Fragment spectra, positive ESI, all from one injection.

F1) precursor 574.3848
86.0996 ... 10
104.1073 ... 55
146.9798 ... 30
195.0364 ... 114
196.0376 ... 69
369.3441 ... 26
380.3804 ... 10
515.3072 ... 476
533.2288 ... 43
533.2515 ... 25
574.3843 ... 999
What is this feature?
The ion is C28H58NNaO7P+. Elutes at 3.3 min.

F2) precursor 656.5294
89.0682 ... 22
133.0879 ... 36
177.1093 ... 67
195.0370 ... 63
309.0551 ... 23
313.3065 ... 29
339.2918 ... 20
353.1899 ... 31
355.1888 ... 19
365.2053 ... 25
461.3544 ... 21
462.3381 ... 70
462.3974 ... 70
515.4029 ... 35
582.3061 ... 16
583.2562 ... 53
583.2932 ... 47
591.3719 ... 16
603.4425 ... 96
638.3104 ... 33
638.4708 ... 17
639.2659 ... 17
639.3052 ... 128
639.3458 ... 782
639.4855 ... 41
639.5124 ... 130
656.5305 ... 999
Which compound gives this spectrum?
Ion formula probably C34H74NO10+. This scan alone may not settle the call. Elutes at 3.3 min.

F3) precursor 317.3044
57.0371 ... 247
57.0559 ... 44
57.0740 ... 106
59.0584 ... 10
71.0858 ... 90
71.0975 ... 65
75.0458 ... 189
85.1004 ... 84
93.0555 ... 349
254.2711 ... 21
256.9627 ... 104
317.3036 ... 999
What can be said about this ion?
The ion is C19H41O3+. This scan alone may not settle the call. Elutes at 3.3 min.

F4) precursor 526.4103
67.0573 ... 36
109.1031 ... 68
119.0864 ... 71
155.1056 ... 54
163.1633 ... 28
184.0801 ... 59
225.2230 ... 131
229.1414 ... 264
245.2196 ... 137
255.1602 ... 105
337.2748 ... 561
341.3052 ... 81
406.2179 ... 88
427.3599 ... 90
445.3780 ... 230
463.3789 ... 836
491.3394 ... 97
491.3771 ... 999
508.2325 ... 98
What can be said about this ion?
Ion formula probably C30H56NO6+. Estimated probability 0.55. Elutes at 3.3 min.
Annotated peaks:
m/z 463.3789 C29H51O4+
m/z 427.3599 C29H47O2+
m/z 341.3052 C21H41O3+
m/z 337.2748 C21H37O3+
m/z 255.1602 C14H23O4+
m/z 119.0864 C9H11+

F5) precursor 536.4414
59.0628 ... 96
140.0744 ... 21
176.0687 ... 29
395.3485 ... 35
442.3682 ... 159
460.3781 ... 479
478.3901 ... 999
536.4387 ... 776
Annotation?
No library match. Formula candidates: C31H58N3O4+, score 0.27. Elutes at 3.3 min.

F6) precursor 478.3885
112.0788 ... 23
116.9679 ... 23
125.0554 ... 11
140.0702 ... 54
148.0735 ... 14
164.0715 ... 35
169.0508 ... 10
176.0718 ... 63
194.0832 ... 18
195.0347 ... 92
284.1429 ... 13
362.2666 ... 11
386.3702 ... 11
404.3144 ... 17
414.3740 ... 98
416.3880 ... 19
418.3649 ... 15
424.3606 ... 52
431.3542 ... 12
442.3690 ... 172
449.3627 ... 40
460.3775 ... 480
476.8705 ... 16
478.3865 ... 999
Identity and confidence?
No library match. Formula candidates: C29H52NO4+, score 0.97. If right, neutral C29H51NO4, [M+H]+. If C29H52NO4+: assigned ions: 460.3775 C29H50NO3+, 449.3627 C28H49O4+, 442.3690 C29H48NO2+, 416.3880 C28H50NO+, 414.3740 C28H48NO+, 164.0715 C9H10NO2+, 140.0702 C7H10NO2+. Precursor loses H2O to 460.3775, 2 H2O to 442.3690, CH2O2 + H2O to 414.3740. Elutes at 3.4 min.

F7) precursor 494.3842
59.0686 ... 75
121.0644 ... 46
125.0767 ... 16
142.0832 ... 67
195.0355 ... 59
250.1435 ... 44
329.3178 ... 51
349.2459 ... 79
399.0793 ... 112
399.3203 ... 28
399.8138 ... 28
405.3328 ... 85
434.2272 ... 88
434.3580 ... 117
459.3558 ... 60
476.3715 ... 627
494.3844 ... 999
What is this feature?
Ion formula probably C29H52NO5+. Estimated probability 0.76. Elutes at 3.4 min.
Candidates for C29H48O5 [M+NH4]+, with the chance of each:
CC12CCC(O)CC1CCC1C3CC4OC5(CC(C)(C)C(C)(C)O5)C(C)(O)C4C3(C)CC(O)C12, p=0.18
CCC1(O)C2C(CC3C4CCC5CC(O)CCC5(C)C4C(O)CC32C)OC12CC(C)C(C)(C)O2, p=0.11
CCC1(CC)CCC2(OC3CC4C5CCC6CC(O)CCC6(C)C5C(O)CC4(C)C3C2(C)O)O1, p=0.05
none of these, p=0.66
Annotated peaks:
m/z 494.3844 precursor
m/z 476.3715 C29H50NO4+
m/z 250.1435 C14H20NO3+
m/z 121.0644 C8H9O+

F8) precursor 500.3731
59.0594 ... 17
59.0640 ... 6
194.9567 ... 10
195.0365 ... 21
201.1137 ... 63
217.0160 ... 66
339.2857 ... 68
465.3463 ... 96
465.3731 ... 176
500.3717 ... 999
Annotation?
The ion is C29H51NNaO4+. This ion alone may not settle the call. Elutes at 3.4 min.

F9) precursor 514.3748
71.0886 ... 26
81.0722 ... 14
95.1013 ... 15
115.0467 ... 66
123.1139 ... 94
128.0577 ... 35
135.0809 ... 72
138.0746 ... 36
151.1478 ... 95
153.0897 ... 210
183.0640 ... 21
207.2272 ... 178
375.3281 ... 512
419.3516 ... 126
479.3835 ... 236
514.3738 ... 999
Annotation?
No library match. Formula: undetermined. Small ions: 151.1478 C11H19+, 135.0809 C9H11O+. Elutes at 3.4 min.

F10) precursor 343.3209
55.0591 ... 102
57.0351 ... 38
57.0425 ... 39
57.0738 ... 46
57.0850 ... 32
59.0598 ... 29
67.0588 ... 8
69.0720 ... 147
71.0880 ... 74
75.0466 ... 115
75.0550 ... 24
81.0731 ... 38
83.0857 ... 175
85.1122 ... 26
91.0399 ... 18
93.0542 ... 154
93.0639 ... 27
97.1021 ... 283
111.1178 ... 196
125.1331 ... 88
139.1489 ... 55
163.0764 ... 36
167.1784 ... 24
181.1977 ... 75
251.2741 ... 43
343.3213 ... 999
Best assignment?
A weak lead: MG O-18:1, C21H42O3, [M+H]+. Estimated probability 0.58. Elutes at 3.4 min.
Annotated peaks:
m/z 343.3213 precursor
m/z 251.2741 C18H35+
m/z 139.1489 C10H19+
m/z 125.1331 C9H17+
m/z 111.1178 C8H15+
m/z 97.1021 C7H13+
m/z 93.0542 C3H9O3+
m/z 91.0399 C3H7O3+
m/z 83.0857 C6H11+

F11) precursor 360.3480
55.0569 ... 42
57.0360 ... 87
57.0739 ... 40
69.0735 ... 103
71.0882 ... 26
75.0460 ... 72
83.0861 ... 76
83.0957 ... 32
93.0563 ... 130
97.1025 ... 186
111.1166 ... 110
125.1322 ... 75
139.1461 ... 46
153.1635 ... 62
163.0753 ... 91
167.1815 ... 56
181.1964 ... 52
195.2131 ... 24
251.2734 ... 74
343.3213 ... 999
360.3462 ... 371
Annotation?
A weak lead: MG O-18:1, C21H42O3, [M+NH4]+. This scan alone may not settle the call. Estimated probability 0.68. Elutes at 3.4 min.
Annotated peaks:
m/z 360.3462 precursor
m/z 343.3213 C21H43O3+
m/z 251.2734 C18H35+
m/z 153.1635 C11H21+
m/z 125.1322 C9H17+
m/z 111.1166 C8H15+
m/z 83.0861 C6H11+

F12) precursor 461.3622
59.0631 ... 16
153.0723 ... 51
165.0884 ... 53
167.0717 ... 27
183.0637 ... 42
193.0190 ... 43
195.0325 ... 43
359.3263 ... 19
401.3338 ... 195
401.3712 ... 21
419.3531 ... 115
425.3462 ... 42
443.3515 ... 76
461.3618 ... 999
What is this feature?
Ion formula probably C29H49O4+. This scan alone may not settle the call. Elutes at 3.4 min.

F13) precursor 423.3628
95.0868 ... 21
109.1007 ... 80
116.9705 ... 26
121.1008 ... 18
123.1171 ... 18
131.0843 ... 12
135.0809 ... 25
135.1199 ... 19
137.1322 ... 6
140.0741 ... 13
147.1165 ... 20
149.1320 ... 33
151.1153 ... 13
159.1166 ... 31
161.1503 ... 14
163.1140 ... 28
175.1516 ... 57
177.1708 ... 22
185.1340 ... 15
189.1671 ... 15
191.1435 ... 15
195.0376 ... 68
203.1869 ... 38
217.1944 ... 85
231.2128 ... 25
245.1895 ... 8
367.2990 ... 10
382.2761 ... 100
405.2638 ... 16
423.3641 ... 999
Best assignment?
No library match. Formula: undetermined. Small ions: 159.1166 C12H15+, 149.1320 C11H17+, 147.1165 C11H15+, 137.1322 C10H17+, 135.0809 C9H11O+, 123.1171 C9H15+, 121.1008 C9H13+, 109.1007 C8H13+. Elutes at 3.5 min.

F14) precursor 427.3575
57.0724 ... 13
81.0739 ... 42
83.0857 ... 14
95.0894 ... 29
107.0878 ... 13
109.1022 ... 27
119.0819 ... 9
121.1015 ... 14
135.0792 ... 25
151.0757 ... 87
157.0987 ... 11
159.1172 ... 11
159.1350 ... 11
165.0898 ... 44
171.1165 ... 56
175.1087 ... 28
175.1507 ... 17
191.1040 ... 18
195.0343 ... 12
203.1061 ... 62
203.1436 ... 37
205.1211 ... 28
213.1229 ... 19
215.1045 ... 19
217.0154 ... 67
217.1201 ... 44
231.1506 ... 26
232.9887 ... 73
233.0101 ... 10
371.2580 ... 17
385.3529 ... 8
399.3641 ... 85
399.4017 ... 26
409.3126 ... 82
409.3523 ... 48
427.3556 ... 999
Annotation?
The ion is C29H47O2+. Elutes at 3.5 min.

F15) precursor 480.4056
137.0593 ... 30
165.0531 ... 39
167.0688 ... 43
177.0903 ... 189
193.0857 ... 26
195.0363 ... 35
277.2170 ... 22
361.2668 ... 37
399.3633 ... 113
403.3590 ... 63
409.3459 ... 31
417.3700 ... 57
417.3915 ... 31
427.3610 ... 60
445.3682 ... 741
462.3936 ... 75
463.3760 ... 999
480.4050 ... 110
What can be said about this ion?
Ion formula probably C29H54NO4+. This ion alone may not settle the call. Estimated probability 0.71. Elutes at 3.5 min.
Annotated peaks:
m/z 480.4050 precursor
m/z 462.3936 C29H52NO3+
m/z 445.3682 C29H49O3+
m/z 403.3590 C27H47O2+
m/z 399.3633 C28H47O+
m/z 177.0903 C11H13O2+

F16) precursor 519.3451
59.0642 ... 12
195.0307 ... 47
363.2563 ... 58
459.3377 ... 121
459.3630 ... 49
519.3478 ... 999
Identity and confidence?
The ion is C29H52KO5+. This ion alone may not settle the call. Elutes at 3.5 min.

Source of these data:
Species named by the depositors: Homo sapiens/Rattus norvegicus
Method: QTOF positive mode
Title: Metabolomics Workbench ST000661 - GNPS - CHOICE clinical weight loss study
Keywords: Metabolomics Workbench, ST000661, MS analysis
